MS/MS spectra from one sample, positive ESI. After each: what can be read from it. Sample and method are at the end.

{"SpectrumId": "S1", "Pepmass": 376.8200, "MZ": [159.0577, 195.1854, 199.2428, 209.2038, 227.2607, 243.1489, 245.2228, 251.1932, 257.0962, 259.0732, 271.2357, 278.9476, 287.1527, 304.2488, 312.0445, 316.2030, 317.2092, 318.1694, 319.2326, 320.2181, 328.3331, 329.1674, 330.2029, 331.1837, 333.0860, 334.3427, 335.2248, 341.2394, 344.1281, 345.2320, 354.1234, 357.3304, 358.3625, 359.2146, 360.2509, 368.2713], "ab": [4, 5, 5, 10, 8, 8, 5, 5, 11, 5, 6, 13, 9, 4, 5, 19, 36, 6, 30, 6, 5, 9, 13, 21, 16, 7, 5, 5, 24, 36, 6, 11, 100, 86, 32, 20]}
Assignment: Likely inorganic or metal-containing ion. A better scan would help confirm this. Retention time: 2.2 min.

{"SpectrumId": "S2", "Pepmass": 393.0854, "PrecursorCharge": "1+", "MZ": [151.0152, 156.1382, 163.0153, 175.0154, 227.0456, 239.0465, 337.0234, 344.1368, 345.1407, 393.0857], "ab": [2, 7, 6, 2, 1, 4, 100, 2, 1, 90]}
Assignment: Neutral losses: C4H8 to 337.0234. Low-mass fragments fit 156.1382 C9H18NO+. No confident formula. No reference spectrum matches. Retention time: 3.2 min.

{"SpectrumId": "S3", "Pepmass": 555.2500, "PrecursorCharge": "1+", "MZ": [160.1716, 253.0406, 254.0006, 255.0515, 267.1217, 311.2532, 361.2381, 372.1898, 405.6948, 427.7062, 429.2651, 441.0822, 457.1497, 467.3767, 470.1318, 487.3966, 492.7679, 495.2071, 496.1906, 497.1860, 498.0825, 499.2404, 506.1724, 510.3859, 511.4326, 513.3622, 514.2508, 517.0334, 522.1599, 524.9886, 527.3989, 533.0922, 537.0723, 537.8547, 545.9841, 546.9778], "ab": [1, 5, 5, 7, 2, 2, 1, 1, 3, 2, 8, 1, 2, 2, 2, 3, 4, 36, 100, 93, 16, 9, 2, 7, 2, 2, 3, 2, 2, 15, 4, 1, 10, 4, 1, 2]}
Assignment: Candidate ion formulas, none certain: C33H36ClN4O2+, score 0.11. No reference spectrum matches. Retention time: 4.7 min.

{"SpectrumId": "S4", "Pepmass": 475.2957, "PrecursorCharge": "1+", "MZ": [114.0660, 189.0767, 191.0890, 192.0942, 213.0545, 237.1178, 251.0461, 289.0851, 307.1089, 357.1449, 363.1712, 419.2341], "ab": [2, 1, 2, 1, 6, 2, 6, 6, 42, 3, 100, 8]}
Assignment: [M+H]+ of C28H43O4P; best candidate, uncertain: bis(2,4-ditert-butylphenyl) hydrogen phosphate, CC(C)(C)c1ccc(OP(=O)(O)Oc2ccc(C(C)(C)C)cc2C(C)(C)C)c(C(C)(C)C)c1. Likely class: Organic phosphoric acids and derivatives. Retention time: 6.8 min.
Ranked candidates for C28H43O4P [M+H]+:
bis(2,4-ditert-butylphenyl) hydrogen phosphate, CC(C)(C)c1ccc(OP(=O)(O)Oc2ccc(C(C)(C)C)cc2C(C)(C)C)c(C(C)(C)C)c1: 0.58
other: 0.42
Assigned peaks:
419.2341 = C24H36O4P+
363.1712 = C20H28O4P+
307.1089 = C16H20O4P+
251.0461 = C12H12O4P+

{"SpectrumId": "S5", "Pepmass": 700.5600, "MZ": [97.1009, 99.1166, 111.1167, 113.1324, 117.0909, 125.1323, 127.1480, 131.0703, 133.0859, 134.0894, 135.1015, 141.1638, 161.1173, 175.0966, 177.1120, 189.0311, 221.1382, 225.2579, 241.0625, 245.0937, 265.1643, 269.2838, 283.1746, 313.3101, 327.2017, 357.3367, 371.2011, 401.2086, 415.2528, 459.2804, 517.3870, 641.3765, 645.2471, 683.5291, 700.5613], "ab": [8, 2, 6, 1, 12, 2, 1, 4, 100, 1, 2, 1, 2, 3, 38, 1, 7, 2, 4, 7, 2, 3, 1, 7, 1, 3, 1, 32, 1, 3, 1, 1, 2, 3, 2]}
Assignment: Low-mass fragments fit 133.0859 C6H13O3+, 117.0909 C6H13O2+, 111.1167 C8H15+, 97.1009 C7H13+. Candidate ion formulas, none certain: C40H79NO6P+, score 0.29. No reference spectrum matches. Retention time: 9.9 min.

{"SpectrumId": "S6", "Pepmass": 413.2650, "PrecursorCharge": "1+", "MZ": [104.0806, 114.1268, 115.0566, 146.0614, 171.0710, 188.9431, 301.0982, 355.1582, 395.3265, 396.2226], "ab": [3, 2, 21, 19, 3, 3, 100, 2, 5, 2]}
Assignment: Ion formula C24H38NaO4+; adduct and structure open. A better scan would help confirm this. Retention time: 12.0 min.

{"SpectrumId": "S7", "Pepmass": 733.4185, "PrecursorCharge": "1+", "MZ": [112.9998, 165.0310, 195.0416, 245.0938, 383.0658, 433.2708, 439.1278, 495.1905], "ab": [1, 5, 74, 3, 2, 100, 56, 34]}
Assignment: Candidate ion formulas, none certain: C37H67O10P2+, score 0.28; C42H63NaO7P+, score 0.10. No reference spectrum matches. Retention time: 15.0 min.

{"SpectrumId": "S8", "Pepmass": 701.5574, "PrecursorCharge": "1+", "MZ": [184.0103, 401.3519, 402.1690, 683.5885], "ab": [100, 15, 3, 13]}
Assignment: Ion formula probably C39H78N2O6P+. Retention time: 16.4 min.

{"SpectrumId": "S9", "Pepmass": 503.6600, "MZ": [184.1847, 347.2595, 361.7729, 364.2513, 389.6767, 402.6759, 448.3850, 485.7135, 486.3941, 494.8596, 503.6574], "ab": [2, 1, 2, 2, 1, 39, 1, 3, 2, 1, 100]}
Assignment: Likely inorganic or metal-containing ion. Retention time: 17.6 min.

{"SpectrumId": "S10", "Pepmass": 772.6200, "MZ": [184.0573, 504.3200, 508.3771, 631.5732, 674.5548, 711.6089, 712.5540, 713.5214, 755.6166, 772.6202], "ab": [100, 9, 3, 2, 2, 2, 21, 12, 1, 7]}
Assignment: Ion formula C44H87NO7P+; adduct and structure open. A better scan would help confirm this. Retention time: 22.6 min.

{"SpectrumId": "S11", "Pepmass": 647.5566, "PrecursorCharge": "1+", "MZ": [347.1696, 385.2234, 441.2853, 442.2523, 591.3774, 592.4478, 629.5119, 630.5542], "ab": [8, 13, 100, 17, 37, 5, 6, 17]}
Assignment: Ion formula probably C39H76NaO5+. This ion alone may not settle the call. Retention time: 25.2 min.

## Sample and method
MS platform: LTQ Velos ETD
Study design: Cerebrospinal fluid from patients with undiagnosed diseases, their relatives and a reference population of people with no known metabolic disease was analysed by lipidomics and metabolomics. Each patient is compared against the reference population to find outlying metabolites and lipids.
Method: LC-MS/MS lipidomics, positive mode
Run type: pooled QC
Data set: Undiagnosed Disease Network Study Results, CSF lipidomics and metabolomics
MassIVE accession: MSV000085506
